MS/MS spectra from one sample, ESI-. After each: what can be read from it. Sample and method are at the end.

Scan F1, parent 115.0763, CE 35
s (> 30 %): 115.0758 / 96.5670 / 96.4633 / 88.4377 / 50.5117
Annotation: Tentative composition C6H11O2-. A better scan would help confirm this. Some main peaks are unassigned, so the spectrum may be mixed. It comes off at 22.2 min.

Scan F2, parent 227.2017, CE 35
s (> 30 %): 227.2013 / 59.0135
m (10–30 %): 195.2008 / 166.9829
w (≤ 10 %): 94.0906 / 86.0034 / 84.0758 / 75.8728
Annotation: The ion is C14H27O2-. It comes off at 22.2 min.

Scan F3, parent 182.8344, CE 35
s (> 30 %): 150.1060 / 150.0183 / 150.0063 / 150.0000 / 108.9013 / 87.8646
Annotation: Reads as inorganic or metal-containing ion. A better scan would help confirm this. It comes off at 22.2 min.

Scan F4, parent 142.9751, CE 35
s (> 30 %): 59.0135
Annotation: Tentative composition C2H4ClO5-. Another ion of the same compound would help confirm this. The spectrum may be mixed. It comes off at 22.2 min.

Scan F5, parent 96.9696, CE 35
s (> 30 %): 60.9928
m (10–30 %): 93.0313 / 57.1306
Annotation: Tentative composition CH2ClO3-. A better scan would help confirm this. It comes off at 22.3 min.
Chance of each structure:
Carbonic acid, O=C(O)O as [M+Cl]- (20%)
chloromethanetriol, OC(O)(O)Cl as [M-H]- (9%)
not listed (71%)
Peaks:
m/z 60.9928 CHO3- (loss of HCl)

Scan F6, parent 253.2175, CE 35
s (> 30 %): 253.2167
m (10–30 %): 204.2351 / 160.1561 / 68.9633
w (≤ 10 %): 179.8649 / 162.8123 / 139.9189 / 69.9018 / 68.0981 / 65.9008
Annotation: Tentative composition C16H29O2-. It comes off at 22.3 min.

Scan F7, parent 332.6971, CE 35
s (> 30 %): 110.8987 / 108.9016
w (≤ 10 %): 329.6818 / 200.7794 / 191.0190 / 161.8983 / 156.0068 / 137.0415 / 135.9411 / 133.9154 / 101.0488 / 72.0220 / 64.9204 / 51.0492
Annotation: Reads as inorganic or metal-containing ion. It comes off at 22.3 min.

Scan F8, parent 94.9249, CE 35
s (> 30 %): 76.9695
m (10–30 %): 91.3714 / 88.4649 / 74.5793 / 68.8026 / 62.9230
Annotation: Reads as inorganic or metal-containing ion. A better scan would help confirm this. It comes off at 22.3 min.

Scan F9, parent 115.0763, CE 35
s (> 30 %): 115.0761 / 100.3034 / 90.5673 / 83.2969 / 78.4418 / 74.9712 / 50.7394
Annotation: Tentative composition C6H11O2-. A better scan would help confirm this. Some main peaks are unassigned, so the spectrum may be mixed. It comes off at 22.3 min.

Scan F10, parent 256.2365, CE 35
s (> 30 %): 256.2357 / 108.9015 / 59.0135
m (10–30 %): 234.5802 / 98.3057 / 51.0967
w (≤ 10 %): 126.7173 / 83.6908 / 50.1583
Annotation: The ion is C16H31O2-. What was isolated is the M+1 isotope of that ion. It comes off at 22.3 min.

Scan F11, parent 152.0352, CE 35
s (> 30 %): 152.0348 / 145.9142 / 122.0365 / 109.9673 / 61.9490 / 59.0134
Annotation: Likely formula C7H7NO3 ([M-H]-, ion C7H6NO3-). It comes off at 22.3 min.

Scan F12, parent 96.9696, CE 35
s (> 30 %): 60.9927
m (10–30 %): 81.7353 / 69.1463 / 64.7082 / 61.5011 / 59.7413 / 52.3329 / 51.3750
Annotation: Tentative composition CH2ClO3-. A better scan would help confirm this. Some main peaks are unassigned, so the spectrum may be mixed. It comes off at 22.3 min.

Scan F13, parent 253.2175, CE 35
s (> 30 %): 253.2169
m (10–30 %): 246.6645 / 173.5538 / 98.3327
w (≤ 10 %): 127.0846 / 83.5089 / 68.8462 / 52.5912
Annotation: Tentative composition C16H29O2-. A better scan would help confirm this. It comes off at 22.3 min.

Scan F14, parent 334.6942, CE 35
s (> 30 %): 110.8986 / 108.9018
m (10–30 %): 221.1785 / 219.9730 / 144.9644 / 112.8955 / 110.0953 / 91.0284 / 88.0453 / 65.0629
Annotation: Reads as inorganic or metal-containing ion. It comes off at 22.4 min.

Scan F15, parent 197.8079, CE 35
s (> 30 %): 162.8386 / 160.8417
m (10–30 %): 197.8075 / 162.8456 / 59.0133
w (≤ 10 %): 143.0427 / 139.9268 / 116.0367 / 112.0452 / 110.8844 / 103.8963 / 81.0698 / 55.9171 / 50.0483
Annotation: Reads as inorganic or metal-containing ion. It comes off at 22.4 min.

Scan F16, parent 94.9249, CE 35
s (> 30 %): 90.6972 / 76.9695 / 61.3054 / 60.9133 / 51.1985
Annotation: Reads as inorganic or metal-containing ion. A better scan would help confirm this. It comes off at 22.4 min.

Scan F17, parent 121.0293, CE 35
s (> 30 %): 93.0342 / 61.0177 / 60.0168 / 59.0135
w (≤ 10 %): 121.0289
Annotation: Likely formula C7H6O2 ([M-H]-, ion C7H5O2-). It comes off at 22.4 min.

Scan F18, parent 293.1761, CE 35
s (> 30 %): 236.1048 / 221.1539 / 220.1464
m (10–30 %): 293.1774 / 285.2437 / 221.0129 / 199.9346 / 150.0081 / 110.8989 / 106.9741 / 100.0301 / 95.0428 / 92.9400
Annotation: The ion is C17H25O4-. A better scan would help confirm this. It comes off at 22.4 min.
Peaks:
m/z 293.1774 precursor
m/z 236.1048 C13H16O4-•
m/z 221.1539 C14H21O2- (loss of C3H4O2)
m/z 220.1464 C14H20O2-•

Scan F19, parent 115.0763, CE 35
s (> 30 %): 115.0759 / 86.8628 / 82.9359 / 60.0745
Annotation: Tentative composition C6H11O2-. A better scan would help confirm this. Some main peaks are unassigned, so the spectrum may be mixed. It comes off at 22.4 min.

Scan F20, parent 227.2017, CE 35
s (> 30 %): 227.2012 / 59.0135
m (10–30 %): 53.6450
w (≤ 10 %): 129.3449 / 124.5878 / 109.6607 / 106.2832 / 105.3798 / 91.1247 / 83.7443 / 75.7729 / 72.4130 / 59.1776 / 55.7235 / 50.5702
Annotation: The ion is C14H27O2-. A better scan would help confirm this. It comes off at 22.4 min.

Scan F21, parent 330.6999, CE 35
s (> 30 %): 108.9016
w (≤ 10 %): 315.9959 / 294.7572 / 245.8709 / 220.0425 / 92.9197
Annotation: Reads as inorganic or metal-containing ion. It comes off at 22.4 min.

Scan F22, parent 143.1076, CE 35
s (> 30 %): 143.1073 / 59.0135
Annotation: Likely formula C8H16O2 ([M-H]-, ion C8H15O2-). It comes off at 22.4 min.
Chance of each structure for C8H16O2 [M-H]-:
Hexyl acetate, CCCCCCOC(C)=O (15%)
octanoate, CCCCCCCC(=O)O (12%)
3,3-dimethylhexanoic acid, CCCC(C)(C)CC(=O)O (4%)
3,5-dimethylhexanoic acid, CC(C)CC(C)CC(=O)O (4%)
not listed (65%)
Peaks:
m/z 143.1073 precursor
m/z 59.0135 C2H3O2- (loss of C6H12)

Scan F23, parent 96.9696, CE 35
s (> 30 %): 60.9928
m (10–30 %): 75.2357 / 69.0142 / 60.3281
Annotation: Tentative composition CH2ClO3-. A better scan would help confirm this. It comes off at 22.4 min.
Chance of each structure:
Carbonic acid, O=C(O)O as [M+Cl]- (20%)
chloromethanetriol, OC(O)(O)Cl as [M-H]- (9%)
not listed (71%)
Peaks:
m/z 60.9928 CHO3- (loss of HCl)

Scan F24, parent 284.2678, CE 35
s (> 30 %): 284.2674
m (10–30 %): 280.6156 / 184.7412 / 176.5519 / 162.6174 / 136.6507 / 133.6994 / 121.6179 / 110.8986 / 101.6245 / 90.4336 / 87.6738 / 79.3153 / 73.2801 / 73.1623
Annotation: The ion is C18H35O2-. What was isolated is the M+1 isotope of that ion. It comes off at 22.4 min.

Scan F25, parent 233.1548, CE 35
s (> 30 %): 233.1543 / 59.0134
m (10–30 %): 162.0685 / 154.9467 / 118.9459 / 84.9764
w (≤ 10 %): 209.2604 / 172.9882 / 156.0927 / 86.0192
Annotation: The ion is C15H21O2-. It comes off at 22.4 min.

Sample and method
Source: Vibrio cholerae
Acquired on: Thermo Fusion Orbitrap
Strain: N16961 background
Method: hilic neg
Material: bacterial cells
Run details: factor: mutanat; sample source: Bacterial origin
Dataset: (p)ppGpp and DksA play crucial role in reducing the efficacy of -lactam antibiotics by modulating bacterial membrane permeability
